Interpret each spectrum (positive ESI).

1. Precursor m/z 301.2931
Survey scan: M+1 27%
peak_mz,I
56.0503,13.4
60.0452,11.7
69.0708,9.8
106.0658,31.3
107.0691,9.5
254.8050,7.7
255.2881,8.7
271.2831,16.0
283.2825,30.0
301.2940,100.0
The ion is C18H38NO2+. The selected precursor is its M+1 isotope peak. Elutes at 99 s. CE 40.

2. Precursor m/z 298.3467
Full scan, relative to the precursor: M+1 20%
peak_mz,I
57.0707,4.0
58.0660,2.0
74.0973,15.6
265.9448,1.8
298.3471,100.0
Tentative composition C20H44N+. Elutes at 111 s. CE 40.
Annotated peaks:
298.3471 precursor
74.0973 C4H12N+
58.0660 C3H8N+
57.0707 C4H9+

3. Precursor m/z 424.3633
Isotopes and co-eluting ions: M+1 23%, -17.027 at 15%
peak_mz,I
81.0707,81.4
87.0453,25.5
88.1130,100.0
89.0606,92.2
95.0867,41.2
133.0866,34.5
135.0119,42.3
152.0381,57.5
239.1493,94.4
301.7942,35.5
Tentative composition C22H50NO6+. Elutes at 112 s. CE 40.
Annotated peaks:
95.0867 C7H11+
87.0453 C4H7O2+
81.0707 C6H9+

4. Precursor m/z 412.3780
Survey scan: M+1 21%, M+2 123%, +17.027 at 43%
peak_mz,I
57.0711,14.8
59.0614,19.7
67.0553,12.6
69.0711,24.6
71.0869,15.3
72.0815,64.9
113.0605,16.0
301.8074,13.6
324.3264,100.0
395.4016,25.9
By mass alone: 113.0605 C6H9O2+, 72.0815 C4H10N+. Elutes at 125 s. CE 40.

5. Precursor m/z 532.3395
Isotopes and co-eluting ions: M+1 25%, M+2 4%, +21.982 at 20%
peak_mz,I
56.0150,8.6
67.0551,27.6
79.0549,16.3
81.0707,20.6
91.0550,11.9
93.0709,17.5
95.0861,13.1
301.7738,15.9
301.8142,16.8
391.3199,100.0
The ion is C27H51NO7P+. Elutes at 127 s. CE 40.

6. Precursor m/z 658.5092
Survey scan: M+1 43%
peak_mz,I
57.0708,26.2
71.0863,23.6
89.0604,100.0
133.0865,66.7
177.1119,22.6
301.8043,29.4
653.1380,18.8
[M+NH4]+ of C33H68O11; a weak lead is C13-Alcohol-10-ethoxylate, CCCCCCCCCCCCCOCCOCCOCCOCCOCCOCCOCCOCCOCCOCCO or something close to it. Class: Organooxygen compounds. Elutes at 139 s. CE 40.
Candidates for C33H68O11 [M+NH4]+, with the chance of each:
C13-Alcohol-10-ethoxylate, CCCCCCCCCCCCCOCCOCCOCCOCCOCCOCCOCCOCCOCCOCCO (0.20)
CC(C)CCCCCCCCCCOCCOCCOCCOCCOCCOCCOCCOCCOCCOCCO (0.04)
something else (0.76)
Annotated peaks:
133.0865 C6H13O3+
89.0604 C4H9O2+
71.0863 C5H11+
57.0708 C4H9+

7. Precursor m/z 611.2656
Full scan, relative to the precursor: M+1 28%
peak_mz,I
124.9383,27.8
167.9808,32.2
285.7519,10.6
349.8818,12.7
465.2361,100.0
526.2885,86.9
Formula candidates: C33H38F3N4O2S+ (score 0.14, explains 67%). Elutes at 142 s. CE 40.

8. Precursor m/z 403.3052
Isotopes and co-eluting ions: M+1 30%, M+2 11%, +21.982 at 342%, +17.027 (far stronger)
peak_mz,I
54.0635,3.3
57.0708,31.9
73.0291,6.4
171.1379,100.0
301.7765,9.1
The ion is C22H43O6+. Another ion of the same compound would help confirm this. Elutes at 147 s. CE 40.

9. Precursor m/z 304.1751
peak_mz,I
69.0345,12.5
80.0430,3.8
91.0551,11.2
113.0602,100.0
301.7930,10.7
[M+NH4]+ of C14H22O6, probably C=C(C)C(=O)OCCOCCOCCOC(=O)C(=C)C. Elutes at 158 s. CE 40.
Candidates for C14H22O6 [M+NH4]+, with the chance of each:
C=C(C)C(=O)OCCOCCOCCOC(=O)C(=C)C (0.75)
something else (0.25)
Annotated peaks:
113.0602 C6H9O2+ (piece *CCOC(=O)C(=C)C)
91.0551 C7H7+
69.0345 C4H5O+ (piece *C(=O)C(=C)C)

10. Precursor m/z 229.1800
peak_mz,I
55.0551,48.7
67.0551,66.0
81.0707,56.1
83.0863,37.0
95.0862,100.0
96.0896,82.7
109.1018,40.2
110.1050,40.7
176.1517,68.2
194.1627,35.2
Likely formula C13H24O3 ([M+H]+, ion C13H25O3+). The spectrum may be mixed. Elutes at 179 s. CE 40.

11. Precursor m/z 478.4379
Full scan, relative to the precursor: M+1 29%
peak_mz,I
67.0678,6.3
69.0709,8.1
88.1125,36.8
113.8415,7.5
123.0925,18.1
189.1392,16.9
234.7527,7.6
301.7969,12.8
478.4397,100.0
By mass alone: 123.0925 C7H11N2+, 88.1125 C5H14N+, 69.0709 C5H9+. Formula candidates: C29H56N3O2+ (score 0.12, explains 60%). Elutes at 180 s. CE 40.

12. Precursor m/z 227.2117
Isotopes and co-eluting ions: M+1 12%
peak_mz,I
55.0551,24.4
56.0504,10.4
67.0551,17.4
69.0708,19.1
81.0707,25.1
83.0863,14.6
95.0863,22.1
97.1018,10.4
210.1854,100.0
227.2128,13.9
Likely formula C13H26N2O ([M+H]+, ion C13H27N2O+). Elutes at 186 s. CE 40.
Annotated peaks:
227.2128 precursor
97.1018 C7H13+
95.0863 C7H11+
83.0863 C6H11+
81.0707 C6H9+
69.0708 C5H9+
67.0551 C5H7+
56.0504 C3H6N+
55.0551 C4H7+

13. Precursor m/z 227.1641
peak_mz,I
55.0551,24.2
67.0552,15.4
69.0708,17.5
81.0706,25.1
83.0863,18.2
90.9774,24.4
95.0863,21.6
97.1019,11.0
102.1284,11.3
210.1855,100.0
The ion is C13H23O3+. The spectrum may be mixed. Elutes at 187 s. CE 40.
Candidates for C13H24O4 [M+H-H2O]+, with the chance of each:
Brassylic acid, O=C(O)CCCCCCCCCCCC(=O)O (0.30)
something else (0.70)
Annotated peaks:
97.1019 C7H13+
95.0863 C7H11+
83.0863 C6H11+
81.0706 C6H9+
69.0708 C5H9+
67.0552 C5H7+
55.0551 C4H7+

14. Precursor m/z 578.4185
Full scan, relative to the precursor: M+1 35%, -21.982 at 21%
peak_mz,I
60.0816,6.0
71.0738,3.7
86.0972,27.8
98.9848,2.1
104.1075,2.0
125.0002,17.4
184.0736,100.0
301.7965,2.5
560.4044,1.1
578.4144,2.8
Probably PC O-22:1, C30H60NO7P, as [M+H]+. Elutes at 187 s. CE 40.
Annotated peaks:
184.0736 C5H15NO4P+
125.0002 C2H6O4P+
86.0972 C5H12N+
60.0816 C3H10N+

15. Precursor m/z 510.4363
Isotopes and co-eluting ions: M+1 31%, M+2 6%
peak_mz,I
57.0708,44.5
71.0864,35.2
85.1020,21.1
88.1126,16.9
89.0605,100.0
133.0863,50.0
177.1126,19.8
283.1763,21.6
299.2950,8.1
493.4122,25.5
[M+NH4]+ of C27H56O7; a weak lead is CCCCCCCCCCCCCCCOCCOCCOCCOCCOCCOCCO or something close to it. Class: Organooxygen compounds. Elutes at 189 s. CE 40.
Candidates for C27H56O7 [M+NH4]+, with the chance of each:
CCCCCCCCCCCCCCCOCCOCCOCCOCCOCCOCCO (0.57)
something else (0.43)
Annotated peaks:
493.4122 C27H57O7+
283.1763 C12H27O7+
85.1020 C6H13+
71.0864 C5H11+
57.0708 C4H9+

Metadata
Organism: Homo sapiens
Mass spectrometer: Thermo Q Exactive HF hybrid Orbitrap
Strain: A549
Treatment: mock infection (DMEM only)
Material: A549 cells
Time: 4 days
Project: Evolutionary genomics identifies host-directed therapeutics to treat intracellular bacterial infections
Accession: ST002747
